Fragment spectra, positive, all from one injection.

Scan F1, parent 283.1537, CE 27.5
55.019 | 108 [C3H3O+]; 55.055 | 220 [C4H7+]; 57.034 | 171 [C3H5O+]; 67.055 | 302 [C5H7+]; 69.071 | 136 [C5H9+]; 79.055 | 389 [C6H7+]; 81.071 | 369 [C6H9+]; 83.050 | 185 [C5H7O+]; 83.086 | 145 [C6H11+]; 91.055 | 177 [C7H7+ (C8H16O5 lost)]; 93.070 | 502 [C7H9+ (C8H14O5 lost)]; 95.050 | 123 [C6H7O+ (C9H16O4 lost)]; 95.086 | 509 [C7H11+ (C8H12O5 lost)]; 105.070 | 113 [C8H9+ (C7H14O5 lost)]; 107.050 | 159 [C7H7O+ (C8H16O4 lost)]; 107.086 | 392 [C8H11+ (C7H12O5 lost)]; 111.044 | 125 [C6H7O2+ (C9H16O3 lost)]; 117.070 | 141 [C9H9+ (C6H14O5 lost)]; 119.086 | 171 [C9H11+ (C6H12O5 lost)]; 121.101 | 207 [C9H13+ (C6H10O5 lost)]; 135.117 | 571 [C10H15+ (C5H8O5 lost)]; 145.101 | 395 [C11H13+ (C4H10O5 lost)]; 153.127 | 147 [C10H17O+ (C5H6O4 lost)]; 163.112 | 849 [C11H15O+ (C4H8O4 lost)]; 181.122 | 218 [C11H17O2+ (C4H6O3 lost)]; 225.164 | 109; 227.128 | 999 [C12H19O4+ (C3H4O lost)]; 283.153 | 380 [precursor]
Assignment: Ion C15H23O5+, likely [M+H]+ of C15H22O5; structure open.

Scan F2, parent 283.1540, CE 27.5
55.019 | 470 [C3H3O+]; 55.055 | 734 [C4H7+]; 57.034 | 716 [C3H5O+]; 67.055 | 458 [C5H7+]; 79.055 | 759 [C6H7+]; 81.034 | 424 [C5H5O+]; 81.071 | 599 [C6H9+]; 83.013 | 424 [C4H3O2+]; 83.050 | 476 [C5H7O+]; 83.086 | 427 [C6H11+]; 91.055 | 449 [C7H7+ (C8H16O5 lost)]; 93.070 | 890 [C7H9+ (C8H14O5 lost)]; 95.050 | 240 [C6H7O+ (C9H16O4 lost)]; 95.086 | 300 [C7H11+ (C8H12O5 lost)]; 105.070 | 332 [C8H9+ (C7H14O5 lost)]; 107.050 | 297 [C7H7O+ (C8H16O4 lost)]; 107.086 | 451 [C8H11+ (C7H12O5 lost)]; 109.065 | 210 [C7H9O+ (C8H14O4 lost)]; 117.070 | 231 [C9H9+ (C6H14O5 lost)]; 119.086 | 321 [C9H11+ (C6H12O5 lost)]; 121.102 | 282 [C9H13+ (C6H10O5 lost)]; 123.081 | 247 [C8H11O+ (C7H12O4 lost)]; 135.117 | 477 [C10H15+ (C5H8O5 lost)]; 145.101 | 587 [C11H13+ (C4H10O5 lost)]; 163.112 | 999 [C11H15O+ (C4H8O4 lost)]; 209.117 | 243 [C12H17O3+ (C3H6O2 lost)]; 227.127 | 210 [C12H19O4+ (C3H4O lost)]; 283.154 | 723 [precursor]
Assignment: Ion C15H23O5+, likely [M+H]+ of C15H22O5; structure open.

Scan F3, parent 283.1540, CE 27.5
55.019 | 455 [C3H3O+]; 55.055 | 836 [C4H7+]; 57.034 | 703 [C3H5O+]; 67.055 | 550 [C5H7+]; 79.055 | 801 [C6H7+]; 81.034 | 345 [C5H5O+]; 81.071 | 613 [C6H9+]; 83.013 | 427 [C4H3O2+]; 83.050 | 516 [C5H7O+]; 83.086 | 433 [C6H11+]; 91.055 | 499 [C7H7+ (C8H16O5 lost)]; 93.070 | 899 [C7H9+ (C8H14O5 lost)]; 95.050 | 239 [C6H7O+ (C9H16O4 lost)]; 95.086 | 314 [C7H11+ (C8H12O5 lost)]; 97.065 | 238 [C6H9O+ (C9H14O4 lost)]; 105.070 | 371 [C8H9+ (C7H14O5 lost)]; 107.050 | 253 [C7H7O+ (C8H16O4 lost)]; 107.086 | 406 [C8H11+ (C7H12O5 lost)]; 109.065 | 251 [C7H9O+ (C8H14O4 lost)]; 117.070 | 251 [C9H9+ (C6H14O5 lost)]; 119.086 | 321 [C9H11+ (C6H12O5 lost)]; 121.102 | 270 [C9H13+ (C6H10O5 lost)]; 123.081 | 281 [C8H11O+ (C7H12O4 lost)]; 135.117 | 518 [C10H15+ (C5H8O5 lost)]; 145.101 | 671 [C11H13+ (C4H10O5 lost)]; 163.112 | 910 [C11H15O+ (C4H8O4 lost)]; 209.118 | 320 [C12H17O3+ (C3H6O2 lost)]; 283.153 | 999 [precursor]
Assignment: Ion C15H23O5+, likely [M+H]+ of C15H22O5; structure open.

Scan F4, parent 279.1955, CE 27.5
57.071 | 202 [C4H9+]; 67.055 | 255 [C5H7+]; 69.071 | 171 [C5H9+]; 71.019 | 150; 79.055 | 269 [C6H7+]; 81.071 | 722 [C6H9+ (C11H18O3 lost)]; 91.055 | 323 [C7H7+ (C10H20O3 lost)]; 93.070 | 560 [C7H9+ (C10H18O3 lost)]; 95.086 | 384 [C7H11+ (C10H16O3 lost)]; 105.070 | 687 [C8H9+ (C9H18O3 lost)]; 107.086 | 532 [C8H11+ (C9H16O3 lost)]; 109.101 | 245 [C8H13+ (C9H14O3 lost)]; 117.070 | 227 [C9H9+ (C8H18O3 lost)]; 119.086 | 454 [C9H11+ (C8H16O3 lost)]; 121.101 | 317 [C9H13+ (C8H14O3 lost)]; 131.086 | 310 [C10H11+ (C7H16O3 lost)]; 133.101 | 356 [C10H13+ (C7H14O3 lost)]; 135.117 | 192 [C10H15+ (C7H12O3 lost)]; 145.101 | 618 [C11H13+ (C6H14O3 lost)]; 147.044 | 333 [C9H7O2+ (C8H20O lost)]; 149.024 | 999; 149.132 | 245 [C11H17+ (C6H10O3 lost)]; 159.117 | 438 [C12H15+ (C5H12O3 lost)]; 161.133 | 592 [C12H17+ (C5H10O3 lost)]; 201.164 | 350 [C15H21+ (C2H6O3 lost)]; 219.174 | 138 [C15H23O+ (C2H4O2 lost)]; 221.096 | 231; 249.091 | 159
Assignment: The ion is C17H27O3+.

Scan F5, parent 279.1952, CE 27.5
57.071 | 175 [C4H9+]; 67.055 | 166 [C5H7+]; 69.071 | 174 [C5H9+]; 79.055 | 186 [C6H7+]; 81.070 | 545 [C6H9+ (C11H18O3 lost)]; 91.055 | 301 [C7H7+ (C10H20O3 lost)]; 93.070 | 486 [C7H9+ (C10H18O3 lost)]; 95.086 | 544 [C7H11+ (C10H16O3 lost)]; 105.070 | 934 [C8H9+ (C9H18O3 lost)]; 107.086 | 645 [C8H11+ (C9H16O3 lost)]; 109.101 | 330 [C8H13+ (C9H14O3 lost)]; 117.070 | 177 [C9H9+ (C8H18O3 lost)]; 119.086 | 632 [C9H11+ (C8H16O3 lost)]; 121.101 | 395 [C9H13+ (C8H14O3 lost)]; 131.086 | 535 [C10H11+ (C7H16O3 lost)]; 133.101 | 403 [C10H13+ (C7H14O3 lost)]; 135.117 | 405 [C10H15+ (C7H12O3 lost)]; 145.101 | 578 [C11H13+ (C6H14O3 lost)]; 147.044 | 165 [C9H7O2+ (C8H20O lost)]; 149.023 | 999; 159.117 | 539 [C12H15+ (C5H12O3 lost)]; 161.133 | 475 [C12H17+ (C5H10O3 lost)]; 173.133 | 197 [C13H17+ (C4H10O3 lost)]; 191.180 | 203 [C14H23+ (C3H4O3 lost)]; 201.164 | 928 [C15H21+ (C2H6O3 lost)]; 219.174 | 407 [C15H23O+ (C2H4O2 lost)]; 221.096 | 200; 234.100 | 148
Assignment: The ion is C17H27O3+.

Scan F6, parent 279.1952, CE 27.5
57.071 | 168 [C4H9+]; 67.055 | 123 [C5H7+]; 69.071 | 77 [C5H9+]; 79.055 | 129 [C6H7+]; 81.071 | 210 [C6H9+ (C11H18O3 lost)]; 91.055 | 168 [C7H7+ (C10H20O3 lost)]; 93.070 | 240 [C7H9+ (C10H18O3 lost)]; 95.086 | 319 [C7H11+ (C10H16O3 lost)]; 105.070 | 316 [C8H9+ (C9H18O3 lost)]; 107.086 | 273 [C8H11+ (C9H16O3 lost)]; 109.102 | 96 [C8H13+ (C9H14O3 lost)]; 117.070 | 131 [C9H9+ (C8H18O3 lost)]; 119.086 | 243 [C9H11+ (C8H16O3 lost)]; 121.101 | 138 [C9H13+ (C8H14O3 lost)]; 131.086 | 352 [C10H11+ (C7H16O3 lost)]; 133.102 | 104 [C10H13+ (C7H14O3 lost)]; 145.101 | 707 [C11H13+ (C6H14O3 lost)]; 147.044 | 162 [C9H7O2+ (C8H20O lost)]; 149.023 | 999; 157.101 | 67; 159.117 | 500 [C12H15+ (C5H12O3 lost)]; 161.133 | 68 [C12H17+ (C5H10O3 lost)]; 173.133 | 129 [C13H17+ (C4H10O3 lost)]; 178.078 | 108; 201.164 | 929 [C15H21+ (C2H6O3 lost)]; 206.073 | 95; 221.097 | 251; 249.091 | 126
Assignment: The ion is C17H27O3+.

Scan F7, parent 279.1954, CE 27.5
57.071 | 148 [C4H9+]; 67.055 | 104 [C5H7+]; 69.071 | 54 [C5H9+]; 81.071 | 136 [C6H9+ (C11H18O3 lost)]; 91.055 | 97 [C7H7+ (C10H20O3 lost)]; 93.070 | 136 [C7H9+ (C10H18O3 lost)]; 95.086 | 212 [C7H11+ (C10H16O3 lost)]; 105.070 | 170 [C8H9+ (C9H18O3 lost)]; 107.086 | 182 [C8H11+ (C9H16O3 lost)]; 109.101 | 57 [C8H13+ (C9H14O3 lost)]; 117.070 | 73 [C9H9+ (C8H18O3 lost)]; 119.049 | 57 [C8H7O+ (C9H20O2 lost)]; 119.086 | 123 [C9H11+ (C8H16O3 lost)]; 121.029 | 60 [C7H5O2+ (C10H22O lost)]; 121.102 | 73 [C9H13+ (C8H14O3 lost)]; 131.086 | 170 [C10H11+ (C7H16O3 lost)]; 133.101 | 74 [C10H13+ (C7H14O3 lost)]; 145.101 | 350 [C11H13+ (C6H14O3 lost)]; 147.044 | 171 [C9H7O2+ (C8H20O lost)]; 149.023 | 999; 159.117 | 243 [C12H15+ (C5H12O3 lost)]; 173.133 | 61 [C13H17+ (C4H10O3 lost)]; 178.078 | 85; 201.164 | 443 [C15H21+ (C2H6O3 lost)]; 206.073 | 65; 219.174 | 56 [C15H23O+ (C2H4O2 lost)]; 221.096 | 138; 249.092 | 79
Assignment: The ion is C17H27O3+.

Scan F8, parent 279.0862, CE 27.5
57.070 | 14; 65.039 | 14; 69.071 | 13; 86.097 | 85; 91.055 | 122 [C7H7+ (C7H8O6 lost)]; 119.049 | 302 [C8H7O+ (C6H8O5 lost)]; 147.044 | 999 [C9H7O2+ (C5H8O4 lost)]; 149.023 | 117 [C8H5O3+ (C6H10O3 lost)]; 165.069 | 13; 178.078 | 22; 189.070 | 16; 190.078 | 50; 191.086 | 45; 202.078 | 17; 203.086 | 29; 205.065 | 13; 208.088 | 13; 218.073 | 60; 219.080 | 55; 222.068 | 18; 236.084 | 21; 246.068 | 14; 247.075 | 105; 248.084 | 35; 249.091 | 14; 251.107 | 24; 263.070 | 219; 264.078 | 323
Assignment: Ion C14H15O6+, likely [M+H]+ of C14H14O6; structure open. Class: Cinnamic acids and derivatives.

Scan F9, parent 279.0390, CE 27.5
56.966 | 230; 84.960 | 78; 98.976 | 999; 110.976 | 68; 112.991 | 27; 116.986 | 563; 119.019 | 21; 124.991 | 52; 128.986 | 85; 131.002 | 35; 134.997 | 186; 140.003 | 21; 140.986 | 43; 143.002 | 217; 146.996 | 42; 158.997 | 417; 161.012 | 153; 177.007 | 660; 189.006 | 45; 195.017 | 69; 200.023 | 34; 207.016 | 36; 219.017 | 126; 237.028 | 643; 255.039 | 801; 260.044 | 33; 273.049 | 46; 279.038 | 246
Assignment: Reads as calcium adduct ion (CaC8H15O8+).

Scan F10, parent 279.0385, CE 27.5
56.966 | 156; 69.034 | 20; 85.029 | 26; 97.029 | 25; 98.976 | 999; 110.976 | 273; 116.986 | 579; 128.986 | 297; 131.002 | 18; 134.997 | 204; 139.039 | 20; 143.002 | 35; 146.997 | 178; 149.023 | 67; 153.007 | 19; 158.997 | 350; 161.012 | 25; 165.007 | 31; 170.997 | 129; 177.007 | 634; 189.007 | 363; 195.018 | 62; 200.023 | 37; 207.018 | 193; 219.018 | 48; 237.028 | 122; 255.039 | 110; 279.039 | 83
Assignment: Reads as calcium adduct ion (CaC8H15O8+).

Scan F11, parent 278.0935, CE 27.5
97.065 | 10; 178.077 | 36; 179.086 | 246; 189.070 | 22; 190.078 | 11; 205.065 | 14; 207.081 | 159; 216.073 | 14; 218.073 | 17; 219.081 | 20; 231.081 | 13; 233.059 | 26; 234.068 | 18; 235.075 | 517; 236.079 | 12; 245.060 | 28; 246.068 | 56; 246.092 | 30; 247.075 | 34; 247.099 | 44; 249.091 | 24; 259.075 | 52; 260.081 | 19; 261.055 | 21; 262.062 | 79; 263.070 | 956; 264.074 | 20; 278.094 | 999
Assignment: Candidate ion formulas, none certain: C14H17NO3P+ (score 0.81, explains 74%); C15H17ClNO2+ (score 0.11, explains 59%). Top candidate: [M+H]+ of C14H16NO3P. Assuming C14H17NO3P+: peaks explained: 262.062 C13H13NO3P+, 179.086 C14H11+.

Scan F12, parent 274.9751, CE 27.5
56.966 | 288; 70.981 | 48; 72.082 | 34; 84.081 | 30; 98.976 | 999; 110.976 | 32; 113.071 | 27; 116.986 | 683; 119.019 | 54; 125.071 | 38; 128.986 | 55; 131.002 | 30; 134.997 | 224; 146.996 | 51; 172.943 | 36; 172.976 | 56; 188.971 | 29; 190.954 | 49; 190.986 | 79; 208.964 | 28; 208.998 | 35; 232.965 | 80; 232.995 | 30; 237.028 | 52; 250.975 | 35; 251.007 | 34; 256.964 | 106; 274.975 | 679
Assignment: Likely inorganic or metal-containing ion.

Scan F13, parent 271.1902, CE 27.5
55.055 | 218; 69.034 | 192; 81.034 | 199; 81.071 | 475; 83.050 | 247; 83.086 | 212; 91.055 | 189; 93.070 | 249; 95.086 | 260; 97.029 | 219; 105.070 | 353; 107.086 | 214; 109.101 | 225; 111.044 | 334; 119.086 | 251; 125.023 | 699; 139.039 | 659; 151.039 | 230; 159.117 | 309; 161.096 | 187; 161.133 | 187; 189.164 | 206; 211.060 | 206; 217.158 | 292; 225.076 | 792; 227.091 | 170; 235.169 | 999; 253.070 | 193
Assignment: Neutral losses: 2 H2O to 235.169, 3 H2O to 217.158. By mass alone: 111.044 C6H7O2+, 109.101 C8H13+, 107.086 C8H11+, 97.029 C5H5O2+, 95.086 C7H11+, 83.086 C6H11+.

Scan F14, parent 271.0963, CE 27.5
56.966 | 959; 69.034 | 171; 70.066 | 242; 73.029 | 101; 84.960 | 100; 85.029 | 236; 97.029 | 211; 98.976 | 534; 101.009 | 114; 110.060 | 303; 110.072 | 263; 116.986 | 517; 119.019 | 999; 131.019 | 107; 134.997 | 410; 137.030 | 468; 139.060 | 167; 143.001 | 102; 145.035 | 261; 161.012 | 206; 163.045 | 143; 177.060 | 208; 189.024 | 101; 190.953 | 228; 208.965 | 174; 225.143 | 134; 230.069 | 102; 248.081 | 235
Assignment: By mass alone: 110.072 C5H8N3+, 110.060 C6H8NO+, 97.029 C5H5O2+.

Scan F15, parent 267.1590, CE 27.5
53.039 | 43 [C4H5+]; 55.055 | 80 [C4H7+]; 57.034 | 196 [C3H5O+]; 67.055 | 116 [C5H7+]; 79.055 | 109 [C6H7+ (C9H16O4 lost)]; 81.034 | 999 [C5H5O+ (C10H18O3 lost)]; 81.070 | 118 [C6H9+ (C9H14O4 lost)]; 83.050 | 41 [C5H7O+ (C10H16O3 lost)]; 83.086 | 122 [C6H11+ (C9H12O4 lost)]; 91.055 | 164 [C7H7+ (C8H16O4 lost)]; 93.070 | 66 [C7H9+ (C8H14O4 lost)]; 95.050 | 197 [C6H7O+ (C9H16O3 lost)]; 95.086 | 40 [C7H11+ (C8H12O4 lost)]; 105.070 | 145 [C8H9+ (C7H14O4 lost)]; 107.050 | 61 [C7H7O+ (C8H16O3 lost)]; 109.065 | 28; 111.081 | 49 [C7H11O+ (C8H12O3 lost)]; 119.086 | 125 [C9H11+ (C6H12O4 lost)]; 121.101 | 47 [C9H13+ (C6H10O4 lost)]; 129.070 | 84 [C10H9+ (C5H14O4 lost)]; 131.085 | 73 [C10H11+ (C5H12O4 lost)]; 133.101 | 36; 147.117 | 61 [C11H15+ (C4H8O4 lost)]; 149.096 | 28; 157.101 | 93 [C12H13+ (C3H10O4 lost)]; 175.112 | 74 [C12H15O+ (C3H8O3 lost)]; 193.122 | 151 [C12H17O2+ (C3H6O2 lost)]; 267.159 | 328 [precursor]
Assignment: Ion C15H23O4+, likely [M+H]+ of C15H22O4; structure open.
Chance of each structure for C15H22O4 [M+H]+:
- O=C(CCCCCCCc1ccco1)OCC1CO1 (in silico): 0.14
- other: 0.86

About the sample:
Source given for the study: Liriodendron chinense
MS platform: Q Exactive
Study: Reference metabolome of Liriodendron chinense, several tissues, redundant spectra removed
